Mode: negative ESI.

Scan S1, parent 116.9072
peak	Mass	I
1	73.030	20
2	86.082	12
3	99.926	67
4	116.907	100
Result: Tentative composition CCl3-. Observed at 0.9 min. Energy setting: 77.

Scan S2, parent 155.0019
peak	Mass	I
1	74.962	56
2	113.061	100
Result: Tentative composition C3H7O5S-. A better scan would help confirm this. Observed at 0.9 min. Energy setting: 77.

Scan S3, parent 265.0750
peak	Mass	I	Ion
1	57.957	34
2	59.014	100	C2H3O2-
3	96.960	73	HO4S-
4	114.878	35
5	120.941	35
Result: Composition C10H17O6S-; not identified further. A better scan would help confirm this. Observed at 0.9 min. Energy setting: 77.

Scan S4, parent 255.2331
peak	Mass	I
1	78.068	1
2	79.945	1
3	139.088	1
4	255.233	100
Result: Tentative composition C16H31O2-. May be an in-source fragment. Observed at 1.0 min. Energy setting: 77.

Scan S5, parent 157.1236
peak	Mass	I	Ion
1	59.014	12	C2H3O2- loss of C7H14
2	67.078	2
3	117.967	2
4	157.124	100	precursor
Result: C9H17O2-; most likely C9H18O2 as [M-H]-. No structure assigned. Observed at 1.0 min. Energy setting: 77.

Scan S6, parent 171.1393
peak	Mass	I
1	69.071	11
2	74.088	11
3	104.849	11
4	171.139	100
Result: Composition C10H19O2-; not identified further. Observed at 1.0 min. Energy setting: 77.

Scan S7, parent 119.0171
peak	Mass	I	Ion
1	59.967	7
2	60.975	11	CHOS- loss of C3H6O
3	76.970	67	CHO2S- loss of C3H6
4	94.980	4
5	101.007	7	C4H5OS- loss of H2O
6	119.017	100	precursor
Result: Tentative composition C4H7O2S-. The spectrum may be mixed. Observed at 1.0 min. Energy setting: 77.

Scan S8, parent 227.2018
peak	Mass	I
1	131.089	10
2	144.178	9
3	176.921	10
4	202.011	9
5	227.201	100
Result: Composition C14H27O2-; not identified further. May be an in-source fragment. Observed at 1.0 min. Energy setting: 77.

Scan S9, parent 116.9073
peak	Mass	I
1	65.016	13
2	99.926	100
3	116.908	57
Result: Composition CCl3-; not identified further. A better scan would help confirm this. Observed at 1.0 min. Energy setting: 77.

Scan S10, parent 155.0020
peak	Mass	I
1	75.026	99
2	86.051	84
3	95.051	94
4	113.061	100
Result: Tentative composition C3H7O5S-. A better scan would help confirm this. Observed at 1.0 min. Energy setting: 77.

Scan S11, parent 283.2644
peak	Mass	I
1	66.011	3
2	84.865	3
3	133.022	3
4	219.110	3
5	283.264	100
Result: Tentative composition C18H35O2-. Observed at 1.0 min. Energy setting: 77.

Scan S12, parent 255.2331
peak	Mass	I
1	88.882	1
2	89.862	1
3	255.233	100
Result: Tentative composition C16H31O2-. A better scan would help confirm this. Observed at 1.0 min. Energy setting: 77.

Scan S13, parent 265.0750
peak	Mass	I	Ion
1	59.014	100	C2H3O2-
2	75.004	22
3	96.959	28	HO4S-
Result: C10H17O6S-; most likely C10H18O6S as [M-H]-. No structure assigned. Observed at 1.0 min. Energy setting: 77.

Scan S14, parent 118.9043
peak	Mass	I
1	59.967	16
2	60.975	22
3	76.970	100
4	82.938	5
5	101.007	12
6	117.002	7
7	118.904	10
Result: Reads as inorganic or metal-containing ion. Observed at 1.0 min. Energy setting: 77.

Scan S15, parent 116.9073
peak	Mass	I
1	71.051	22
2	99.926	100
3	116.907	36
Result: Composition CCl3-; not identified further. A better scan would help confirm this. Observed at 1.0 min. Energy setting: 77.

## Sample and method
Sample origin: Escherichia coli
Acquired on: Thermo Orbitrap Exploris 240
Strain: clinical isolate
Time: 4 h
Treatment: untreated growth control
Material: bacterial cell pellet
Dataset: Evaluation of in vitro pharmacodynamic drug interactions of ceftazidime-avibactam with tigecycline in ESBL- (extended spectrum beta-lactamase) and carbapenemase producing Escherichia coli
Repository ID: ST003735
